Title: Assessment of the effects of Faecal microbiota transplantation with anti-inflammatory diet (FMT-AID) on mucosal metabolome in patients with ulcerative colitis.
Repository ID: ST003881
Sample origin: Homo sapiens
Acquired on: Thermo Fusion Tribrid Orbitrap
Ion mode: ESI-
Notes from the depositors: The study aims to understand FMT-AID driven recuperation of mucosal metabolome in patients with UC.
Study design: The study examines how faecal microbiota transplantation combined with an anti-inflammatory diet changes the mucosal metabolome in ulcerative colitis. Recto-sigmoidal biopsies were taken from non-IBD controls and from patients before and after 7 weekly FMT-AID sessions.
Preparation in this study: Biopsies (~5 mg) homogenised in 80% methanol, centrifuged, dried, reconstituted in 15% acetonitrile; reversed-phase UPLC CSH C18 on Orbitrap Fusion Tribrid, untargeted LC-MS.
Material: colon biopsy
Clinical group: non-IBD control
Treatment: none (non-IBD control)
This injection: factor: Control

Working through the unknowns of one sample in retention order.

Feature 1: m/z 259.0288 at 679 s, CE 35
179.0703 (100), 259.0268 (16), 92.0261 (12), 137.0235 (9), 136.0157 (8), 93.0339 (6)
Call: Likely propyl 4-hydroxybenzoate sulfate, CCCOC(=O)c1ccc(OS(=O)(=O)O)cc1 (C10H12O6S, [M-H]-). Likely class: Benzene and substituted derivatives.
Possible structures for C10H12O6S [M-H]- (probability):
- propyl 4-hydroxybenzoate sulfate, CCCOC(=O)c1ccc(OS(=O)(=O)O)cc1 (0.76)
- other (0.24)
Peaks:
- 92.0261 C6H4O-•
- 93.0339 C6H5O-
- 137.0235 C7H5O3-
- 179.0703 C10H11O3- (SO3 lost)
- 259.0268 C10H11O6S- (precursor)

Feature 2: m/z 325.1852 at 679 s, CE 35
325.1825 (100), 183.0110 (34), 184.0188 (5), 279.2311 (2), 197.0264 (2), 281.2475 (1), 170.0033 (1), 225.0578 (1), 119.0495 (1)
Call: [M-H]- of C18H30O3S; a weak lead is 4-dodecan-6-ylbenzenesulfonic acid, CCCCCCC(CCCCC)c1ccc(S(=O)(=O)O)cc1 or something close to it. Likely class: Benzene and substituted derivatives.
Possible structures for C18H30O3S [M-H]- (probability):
- 4-dodecan-3-ylbenzenesulfonic acid, CCCCCCCCCC(CC)c1ccc(S(=O)(=O)O)cc1 (0.30)
- 4-dodecan-2-ylbenzenesulfonic acid, CCCCCCCCCCC(C)c1ccc(S(=O)(=O)O)cc1 (0.09)
- 4-dodecan-6-ylbenzenesulfonic acid, CCCCCCC(CCCCC)c1ccc(S(=O)(=O)O)cc1 (0.03)
- 4-(4,6,8-trimethylnonan-3-yl)benzenesulfonic acid, CCC(c1ccc(S(=O)(=O)O)cc1)C(C)CC(C)CC(C)C (0.03)
- other (0.55)
Peaks:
- 183.0110 C8H7O3S-
- 184.0188 C8H8O3S-•
- 197.0264 C9H9O3S-
- 325.1825 C18H29O3S- (precursor)

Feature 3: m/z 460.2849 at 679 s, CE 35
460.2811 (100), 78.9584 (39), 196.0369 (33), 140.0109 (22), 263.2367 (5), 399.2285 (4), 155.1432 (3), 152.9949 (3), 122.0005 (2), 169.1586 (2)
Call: A weak lead: LPE O-18:3, C23H44NO6P, [M-H]-.
Peaks:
- 78.9584 O3P-
- 122.0005 C2H5NO3P-
- 140.0109 C2H7NO4P-
- 152.9949 C3H6O5P-
- 155.1432 C10H19O-
- 196.0369 C5H11NO5P-
- 263.2367 C18H31O-
- 399.2285 C21H36O5P- (C2H7NO lost)
- 460.2811 C23H43NO6P- (precursor)

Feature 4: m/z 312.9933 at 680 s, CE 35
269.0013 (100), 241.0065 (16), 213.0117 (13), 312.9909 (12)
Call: Ion C14H5N2O5S-, likely [M-H]- of C14H6N2O5S; structure open.

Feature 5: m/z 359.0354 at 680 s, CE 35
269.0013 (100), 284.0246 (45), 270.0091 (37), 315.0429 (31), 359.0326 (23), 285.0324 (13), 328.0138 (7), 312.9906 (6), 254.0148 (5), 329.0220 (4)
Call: Neutral losses: CO2 to 315.0429, C2H2O3 to 285.0324. Tentative formulas, best first: C16H11N2O6S- 0.48.

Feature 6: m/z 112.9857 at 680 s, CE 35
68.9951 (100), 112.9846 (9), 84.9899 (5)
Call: Likely Trifluoroacetic acid, O=C(O)C(F)(F)F (C2HF3O2, [M-H]-). Likely class: Carboxylic acids and derivatives.
Possible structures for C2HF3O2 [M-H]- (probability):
- Trifluoroacetic acid, O=C(O)C(F)(F)F (0.81)
- other (0.19)
Peaks:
- 68.9951 CF3- (CO2 lost)
- 84.9899 CF3O- (CO lost)
- 112.9846 C2F3O2- (precursor)

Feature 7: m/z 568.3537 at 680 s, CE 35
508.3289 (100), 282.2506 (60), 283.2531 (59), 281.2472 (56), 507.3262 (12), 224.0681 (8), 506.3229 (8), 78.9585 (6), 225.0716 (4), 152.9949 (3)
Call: Composition C27H53NO9P-; not identified further. What was isolated is the M+2 isotope of that ion.

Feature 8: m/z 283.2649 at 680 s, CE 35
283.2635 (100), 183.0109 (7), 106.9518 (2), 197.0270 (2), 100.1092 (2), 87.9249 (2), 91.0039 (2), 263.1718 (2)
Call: Ion formula probably C18H35O2-. Possibly formed in the source.

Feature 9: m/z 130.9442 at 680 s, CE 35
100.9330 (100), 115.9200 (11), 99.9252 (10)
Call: Likely inorganic or metal-containing ion.

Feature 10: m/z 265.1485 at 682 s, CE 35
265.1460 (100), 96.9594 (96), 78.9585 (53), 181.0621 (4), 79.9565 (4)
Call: [M-H]- of C12H26O4S; probably Dodecyl sulfate, CCCCCCCCCCCCOS(=O)(=O)O or a near isomer. Likely class: Organic sulfuric acids and derivatives.
Possible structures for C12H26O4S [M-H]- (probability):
- Dodecyl sulfate, CCCCCCCCCCCCOS(=O)(=O)O (0.81)
- other (0.19)
Peaks:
- 96.9594 HO4S-
- 265.1460 C12H25O4S- (precursor)

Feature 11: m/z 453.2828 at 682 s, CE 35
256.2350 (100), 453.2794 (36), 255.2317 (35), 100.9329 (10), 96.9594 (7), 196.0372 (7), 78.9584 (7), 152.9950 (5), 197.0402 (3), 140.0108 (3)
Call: Composition C21H43NO7P-; not identified further. What was isolated is the M+1 isotope of that ion.

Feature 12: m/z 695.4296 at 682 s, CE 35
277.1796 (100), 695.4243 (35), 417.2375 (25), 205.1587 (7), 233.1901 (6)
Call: Likely Antioxidant 697, CC(C)(C)c1cc(CCC(=O)OCCNC(=O)C(=O)NCCOC(=O)CCc2cc(C(C)(C)C)c(O)c(C(C)(C)C)c2)cc(C(C)(C)C)c1O (C40H60N2O8, [M-H]-). Likely class: Carboxylic acids and derivatives.
Possible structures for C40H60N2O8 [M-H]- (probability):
- Antioxidant 697, CC(C)(C)c1cc(CCC(=O)OCCNC(=O)C(=O)NCCOC(=O)CCc2cc(C(C)(C)C)c(O)c(C(C)(C)C)c2)cc(C(C)(C)C)c1O (0.79)
- other (0.21)
Peaks:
- 205.1587 C14H21O-
- 233.1901 C16H25O-
- 277.1796 C17H25O3-
- 417.2375 C23H33N2O5-
- 695.4243 C40H59N2O8- (precursor)

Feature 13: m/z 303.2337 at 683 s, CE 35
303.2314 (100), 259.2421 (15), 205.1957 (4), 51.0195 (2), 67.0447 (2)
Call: Likely the lipid FA 20:4 (C20H32O2, [M-H]-).
Peaks:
- 205.1957 C15H25- (C5H6O2 lost)
- 259.2421 C19H31- (CO2 lost)
- 303.2314 C20H31O2- (precursor)

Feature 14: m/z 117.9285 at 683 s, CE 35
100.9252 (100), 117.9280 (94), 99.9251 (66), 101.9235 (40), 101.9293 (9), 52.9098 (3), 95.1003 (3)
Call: Likely inorganic or metal-containing ion. A better scan would help confirm this.

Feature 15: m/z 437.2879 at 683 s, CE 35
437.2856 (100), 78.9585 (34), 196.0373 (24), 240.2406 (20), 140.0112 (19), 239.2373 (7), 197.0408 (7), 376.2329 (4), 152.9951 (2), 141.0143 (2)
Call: Composition C21H43NO6P-; not identified further. Likely class: Glycerophospholipids. What was isolated is the M+1 isotope of that ion.
